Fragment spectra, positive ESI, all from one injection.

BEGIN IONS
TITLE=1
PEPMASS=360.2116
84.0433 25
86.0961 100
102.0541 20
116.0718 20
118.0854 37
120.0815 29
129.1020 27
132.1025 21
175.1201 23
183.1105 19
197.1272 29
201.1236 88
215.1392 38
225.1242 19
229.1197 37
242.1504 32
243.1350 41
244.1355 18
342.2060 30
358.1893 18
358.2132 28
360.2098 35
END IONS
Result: C16H30N3O6+; most likely C16H29N3O6 as [M+H]+. No structure assigned. It comes off at 131 s.

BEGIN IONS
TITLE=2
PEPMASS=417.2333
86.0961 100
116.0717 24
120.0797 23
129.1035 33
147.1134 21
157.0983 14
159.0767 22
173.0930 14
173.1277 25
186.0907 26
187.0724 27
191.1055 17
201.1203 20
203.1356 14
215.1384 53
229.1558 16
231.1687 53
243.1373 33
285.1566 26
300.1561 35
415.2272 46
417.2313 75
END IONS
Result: Fragments with one fitting formula: 159.0767 C6H11N2O3+, 86.0961 C5H12N+. It comes off at 131 s.

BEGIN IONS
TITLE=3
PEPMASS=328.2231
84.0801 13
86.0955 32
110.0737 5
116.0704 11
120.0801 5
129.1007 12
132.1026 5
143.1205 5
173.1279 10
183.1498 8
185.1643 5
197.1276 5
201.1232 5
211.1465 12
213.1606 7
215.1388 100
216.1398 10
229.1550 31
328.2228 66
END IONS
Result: Fragment formulas: 229.1550 C11H21N2O3+, 215.1388 C10H19N2O3+, 173.1279 C8H17N2O2+, 116.0704 C5H10NO2+, 86.0955 C5H12N+, 84.0801 C5H10N+. Tentatively Ile-Pro-Val, CCC(C)C(N)C(=O)N1CCCC1C(=O)NC(C(=O)O)C(C)C or a related isomer (C16H29N3O4, [M+H]+). It comes off at 132 s.
Chance of each structure for C16H29N3O4 [M+H]+: CCC(C)C(NC(=O)C1CCCN1C(=O)C(N)C(C)C)C(=O)O (0.24); Diprotin B, CC(C)CC(NC(=O)C1CCCN1C(=O)C(N)C(C)C)C(=O)O (0.17); Ile-Pro-Val, CCC(C)C(N)C(=O)N1CCCC1C(=O)NC(C(=O)O)C(C)C (0.07); none of these (0.52)

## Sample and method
Source: Mus musculus
Mass spectrometer: maXis
Time: 11 months
Method: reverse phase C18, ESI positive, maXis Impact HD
Strain: C57Bl/6
Extract: ethanol-water (9:1)
Antibiotics: none
Material: feces
Treatment: high-fat diet
Health: HCC
Title: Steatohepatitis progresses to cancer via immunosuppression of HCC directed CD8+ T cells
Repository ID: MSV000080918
